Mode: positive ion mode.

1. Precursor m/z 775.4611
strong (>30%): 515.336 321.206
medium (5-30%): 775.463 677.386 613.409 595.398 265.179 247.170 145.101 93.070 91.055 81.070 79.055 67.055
Losses from the precursor: C6H12O6 to 595.398. Fragments with one fitting formula: 93.070 C7H9+, 91.055 C7H7+, 81.070 C6H9+, 79.055 C6H7+. Commonly read as 91.055 (benzyl or tropylium), though other structures fit. Eluted at 604 s.

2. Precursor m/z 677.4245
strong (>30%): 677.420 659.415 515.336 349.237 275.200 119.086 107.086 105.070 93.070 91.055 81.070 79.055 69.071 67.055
Losses from the precursor: H2O to 659.415. Fragments with one fitting formula: 119.086 C9H11+, 107.086 C8H11+, 105.070 C8H9+, 93.070 C7H9+, 91.055 C7H7+, 81.070 C6H9+, 79.055 C6H7+. Commonly read as 91.055 (benzyl or tropylium), though other structures fit. Eluted at 606 s.

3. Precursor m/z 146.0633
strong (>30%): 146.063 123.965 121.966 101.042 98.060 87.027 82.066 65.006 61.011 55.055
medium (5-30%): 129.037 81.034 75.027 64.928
Tentatively 5-methylsulfinylpentyl nitrile, C[S+]([O-])CCCCC#N (C6H11NOS, [M+H]+). Confidence 0.54. Eluted at 608 s.
Peak formulas, by exact mass: m/z 146.063 precursor; m/z 129.037 C6H9OS+ (NH3 lost); m/z 101.042 C5H9S+ (CH3NO lost); m/z 98.060 C5H8NO+ (CH4S lost); m/z 87.027 C4H7S+ (C2H5NO lost); m/z 82.066 C5H8N+ (CH4OS lost); m/z 81.034 C5H5O+ (CH7NS lost); m/z 75.027 C3H7S+ (C3H5NO lost); m/z 65.006 CH5OS+ (C5H7N lost); m/z 61.011 C2H5S+ (C4H7NO lost); m/z 55.055 C4H7+ (C2H5NOS lost)
Possible structures for C6H11NOS [M+H]+ (probability): 5-methylsulfinylpentyl nitrile, C[S+]([O-])CCCCC#N: 0.54; other: 0.46

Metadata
Run type: pooled QC
Data set: MetaboLights MTBLS1550 - GNPS Metabolomics analysis identifies metabolites associated with systemic acquired resistance in Arabidopsis
Repository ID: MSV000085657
